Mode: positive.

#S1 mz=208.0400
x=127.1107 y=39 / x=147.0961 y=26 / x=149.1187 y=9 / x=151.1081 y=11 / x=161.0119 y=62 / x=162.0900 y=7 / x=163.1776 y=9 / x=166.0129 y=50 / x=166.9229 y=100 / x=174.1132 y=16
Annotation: Likely inorganic or metal-containing ion. This scan alone may not settle the call. Retention time: 945 s.

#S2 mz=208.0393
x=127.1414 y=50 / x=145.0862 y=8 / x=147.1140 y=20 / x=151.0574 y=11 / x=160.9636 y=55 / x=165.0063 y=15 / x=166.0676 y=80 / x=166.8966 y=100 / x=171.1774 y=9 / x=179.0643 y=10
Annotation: Likely inorganic or metal-containing ion. This scan alone may not settle the call. Retention time: 920 s.

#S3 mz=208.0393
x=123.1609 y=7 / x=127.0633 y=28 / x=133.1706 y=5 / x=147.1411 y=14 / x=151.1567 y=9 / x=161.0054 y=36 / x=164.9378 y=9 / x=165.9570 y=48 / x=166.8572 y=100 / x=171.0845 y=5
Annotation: Likely inorganic or metal-containing ion. This scan alone may not settle the call. Retention time: 949 s.

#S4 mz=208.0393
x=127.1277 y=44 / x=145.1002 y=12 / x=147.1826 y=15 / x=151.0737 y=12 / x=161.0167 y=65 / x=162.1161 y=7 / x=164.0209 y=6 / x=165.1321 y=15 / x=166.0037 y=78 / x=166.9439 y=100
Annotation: Likely inorganic or metal-containing ion. This scan alone may not settle the call. Retention time: 923 s.

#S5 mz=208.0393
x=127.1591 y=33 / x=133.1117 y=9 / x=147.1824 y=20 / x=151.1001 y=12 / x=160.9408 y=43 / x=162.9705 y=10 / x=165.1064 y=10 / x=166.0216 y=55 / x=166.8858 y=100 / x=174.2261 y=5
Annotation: Likely inorganic or metal-containing ion. This scan alone may not settle the call. Retention time: 928 s.

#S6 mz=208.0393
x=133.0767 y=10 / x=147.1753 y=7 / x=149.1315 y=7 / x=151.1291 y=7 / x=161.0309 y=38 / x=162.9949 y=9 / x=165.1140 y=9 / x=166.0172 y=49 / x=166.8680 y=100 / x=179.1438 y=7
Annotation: Likely inorganic or metal-containing ion. This scan alone may not settle the call. Retention time: 924 s.

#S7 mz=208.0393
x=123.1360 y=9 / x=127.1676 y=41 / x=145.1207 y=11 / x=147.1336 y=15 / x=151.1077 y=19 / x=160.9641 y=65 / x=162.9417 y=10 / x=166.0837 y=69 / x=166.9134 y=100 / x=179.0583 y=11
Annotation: Likely inorganic or metal-containing ion. This scan alone may not settle the call. Retention time: 947 s.

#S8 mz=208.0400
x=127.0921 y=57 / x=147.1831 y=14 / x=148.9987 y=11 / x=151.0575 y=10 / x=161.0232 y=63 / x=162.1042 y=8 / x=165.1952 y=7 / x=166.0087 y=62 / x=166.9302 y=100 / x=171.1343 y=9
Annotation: Likely inorganic or metal-containing ion. This scan alone may not settle the call. Retention time: 956 s.

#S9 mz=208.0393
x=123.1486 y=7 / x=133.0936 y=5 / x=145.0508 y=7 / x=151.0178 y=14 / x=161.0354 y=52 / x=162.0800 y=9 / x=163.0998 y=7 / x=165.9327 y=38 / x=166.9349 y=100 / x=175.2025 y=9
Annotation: Likely inorganic or metal-containing ion. This scan alone may not settle the call. Retention time: 927 s.

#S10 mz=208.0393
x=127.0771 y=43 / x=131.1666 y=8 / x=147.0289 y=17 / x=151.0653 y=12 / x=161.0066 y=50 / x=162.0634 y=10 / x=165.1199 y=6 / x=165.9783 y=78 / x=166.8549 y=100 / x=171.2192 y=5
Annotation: Likely inorganic or metal-containing ion. This scan alone may not settle the call. Retention time: 941 s.

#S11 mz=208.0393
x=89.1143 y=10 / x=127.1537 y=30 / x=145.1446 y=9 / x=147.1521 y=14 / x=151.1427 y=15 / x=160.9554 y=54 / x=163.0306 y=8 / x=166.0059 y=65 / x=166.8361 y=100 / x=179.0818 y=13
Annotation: Likely inorganic or metal-containing ion. This scan alone may not settle the call. Retention time: 957 s.

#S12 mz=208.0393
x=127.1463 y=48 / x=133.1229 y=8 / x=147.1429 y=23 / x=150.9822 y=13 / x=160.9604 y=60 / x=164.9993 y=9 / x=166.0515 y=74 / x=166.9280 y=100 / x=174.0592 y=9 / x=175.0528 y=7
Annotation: Likely inorganic or metal-containing ion. This scan alone may not settle the call. Retention time: 943 s.

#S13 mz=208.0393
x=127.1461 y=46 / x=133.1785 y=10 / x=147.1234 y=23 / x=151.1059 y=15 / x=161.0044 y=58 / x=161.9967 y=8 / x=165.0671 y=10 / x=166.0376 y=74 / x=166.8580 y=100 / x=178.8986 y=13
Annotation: Likely inorganic or metal-containing ion. This scan alone may not settle the call. Retention time: 926 s.

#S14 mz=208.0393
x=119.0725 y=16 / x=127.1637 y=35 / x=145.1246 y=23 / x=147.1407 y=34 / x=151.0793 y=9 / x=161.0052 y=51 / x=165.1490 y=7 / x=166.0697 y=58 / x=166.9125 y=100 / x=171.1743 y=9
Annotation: Likely inorganic or metal-containing ion. This scan alone may not settle the call. Retention time: 931 s.

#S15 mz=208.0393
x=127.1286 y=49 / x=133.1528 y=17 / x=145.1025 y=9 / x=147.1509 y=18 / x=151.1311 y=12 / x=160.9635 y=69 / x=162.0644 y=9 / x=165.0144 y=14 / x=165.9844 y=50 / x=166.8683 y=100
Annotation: Likely inorganic or metal-containing ion. This scan alone may not settle the call. Retention time: 958 s.

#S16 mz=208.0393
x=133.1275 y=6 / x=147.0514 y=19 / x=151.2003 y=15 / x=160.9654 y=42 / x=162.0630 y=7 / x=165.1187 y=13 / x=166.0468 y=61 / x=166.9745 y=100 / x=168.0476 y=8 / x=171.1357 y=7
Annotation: Likely inorganic or metal-containing ion. This scan alone may not settle the call. Retention time: 955 s.

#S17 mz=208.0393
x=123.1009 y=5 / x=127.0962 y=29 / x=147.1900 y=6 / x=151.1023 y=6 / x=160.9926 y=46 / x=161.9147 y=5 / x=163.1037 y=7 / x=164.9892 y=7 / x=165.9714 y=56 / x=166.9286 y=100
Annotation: Likely inorganic or metal-containing ion. This scan alone may not settle the call. Retention time: 922 s.

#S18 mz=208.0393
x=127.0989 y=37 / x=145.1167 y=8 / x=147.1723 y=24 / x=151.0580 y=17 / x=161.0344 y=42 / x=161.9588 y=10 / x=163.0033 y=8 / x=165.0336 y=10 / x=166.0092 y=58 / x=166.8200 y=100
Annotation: Likely inorganic or metal-containing ion. This scan alone may not settle the call. Retention time: 954 s.

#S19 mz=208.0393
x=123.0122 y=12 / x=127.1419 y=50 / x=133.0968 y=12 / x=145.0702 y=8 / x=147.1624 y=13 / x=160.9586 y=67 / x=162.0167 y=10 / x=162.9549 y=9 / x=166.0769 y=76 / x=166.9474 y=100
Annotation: Likely inorganic or metal-containing ion. This scan alone may not settle the call. Retention time: 948 s.

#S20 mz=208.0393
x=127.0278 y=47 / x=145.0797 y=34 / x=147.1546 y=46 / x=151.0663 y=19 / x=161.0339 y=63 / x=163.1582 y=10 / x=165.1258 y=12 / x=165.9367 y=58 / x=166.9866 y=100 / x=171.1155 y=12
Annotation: Likely inorganic or metal-containing ion. This scan alone may not settle the call. Retention time: 933 s.

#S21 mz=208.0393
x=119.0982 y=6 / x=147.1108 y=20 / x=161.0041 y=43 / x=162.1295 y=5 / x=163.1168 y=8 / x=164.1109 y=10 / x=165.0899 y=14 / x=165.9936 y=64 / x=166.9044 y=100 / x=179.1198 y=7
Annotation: Likely inorganic or metal-containing ion. This scan alone may not settle the call. Retention time: 950 s.

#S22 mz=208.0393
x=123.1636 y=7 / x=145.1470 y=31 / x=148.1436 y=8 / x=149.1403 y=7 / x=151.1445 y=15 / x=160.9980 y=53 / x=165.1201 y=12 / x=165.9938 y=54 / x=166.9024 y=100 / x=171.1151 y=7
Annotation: Likely inorganic or metal-containing ion. This scan alone may not settle the call. Retention time: 934 s.

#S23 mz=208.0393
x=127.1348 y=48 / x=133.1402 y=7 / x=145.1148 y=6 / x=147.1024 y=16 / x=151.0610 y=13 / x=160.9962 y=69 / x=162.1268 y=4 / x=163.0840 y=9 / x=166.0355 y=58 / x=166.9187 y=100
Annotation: Likely inorganic or metal-containing ion. This scan alone may not settle the call. Retention time: 925 s.

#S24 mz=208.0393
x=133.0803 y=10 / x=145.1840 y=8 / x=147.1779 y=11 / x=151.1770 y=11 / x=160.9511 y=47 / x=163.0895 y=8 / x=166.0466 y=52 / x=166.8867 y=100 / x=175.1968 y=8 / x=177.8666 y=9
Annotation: Likely inorganic or metal-containing ion. This scan alone may not settle the call. Retention time: 951 s.

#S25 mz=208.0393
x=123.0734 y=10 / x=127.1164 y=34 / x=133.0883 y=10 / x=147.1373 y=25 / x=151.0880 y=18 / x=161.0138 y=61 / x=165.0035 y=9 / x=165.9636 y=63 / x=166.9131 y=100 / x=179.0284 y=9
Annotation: Likely inorganic or metal-containing ion. This scan alone may not settle the call. Retention time: 946 s.

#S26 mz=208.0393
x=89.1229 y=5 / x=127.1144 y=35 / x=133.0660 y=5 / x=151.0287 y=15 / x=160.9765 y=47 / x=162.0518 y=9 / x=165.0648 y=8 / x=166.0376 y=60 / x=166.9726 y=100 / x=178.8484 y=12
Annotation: Likely inorganic or metal-containing ion. This scan alone may not settle the call. Retention time: 953 s.

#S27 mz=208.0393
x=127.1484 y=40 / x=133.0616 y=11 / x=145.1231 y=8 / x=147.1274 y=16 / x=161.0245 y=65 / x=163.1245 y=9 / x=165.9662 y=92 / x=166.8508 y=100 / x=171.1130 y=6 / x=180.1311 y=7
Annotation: Likely inorganic or metal-containing ion. This scan alone may not settle the call. Retention time: 942 s.

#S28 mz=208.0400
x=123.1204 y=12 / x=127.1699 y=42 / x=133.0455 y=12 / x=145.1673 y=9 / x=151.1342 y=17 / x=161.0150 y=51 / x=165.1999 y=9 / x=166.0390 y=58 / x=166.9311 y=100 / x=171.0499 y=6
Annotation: Likely inorganic or metal-containing ion. This scan alone may not settle the call. Retention time: 940 s.

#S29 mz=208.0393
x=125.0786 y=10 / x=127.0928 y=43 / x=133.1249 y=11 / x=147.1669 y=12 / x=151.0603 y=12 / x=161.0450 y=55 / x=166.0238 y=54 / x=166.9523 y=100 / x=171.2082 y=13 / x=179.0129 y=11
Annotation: Likely inorganic or metal-containing ion. This scan alone may not settle the call. Retention time: 959 s.

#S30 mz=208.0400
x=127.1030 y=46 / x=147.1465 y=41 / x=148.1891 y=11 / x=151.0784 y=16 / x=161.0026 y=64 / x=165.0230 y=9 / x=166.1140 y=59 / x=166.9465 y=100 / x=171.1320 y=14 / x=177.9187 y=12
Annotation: Likely inorganic or metal-containing ion. This scan alone may not settle the call. Retention time: 930 s.

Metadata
Organism: Thalassiosira pseudonana
Instrument: Thermo Scientific LTQ FT Ultra
Method: reverse phase LC, LTQ FT Ultra, ESI positive
Extract: 90:10 water:acetonitrile
Dataset: MetaboLights MTBLS144 - GNPS Dissolved organic matter produced by Thalassiosira pseudonana
Repository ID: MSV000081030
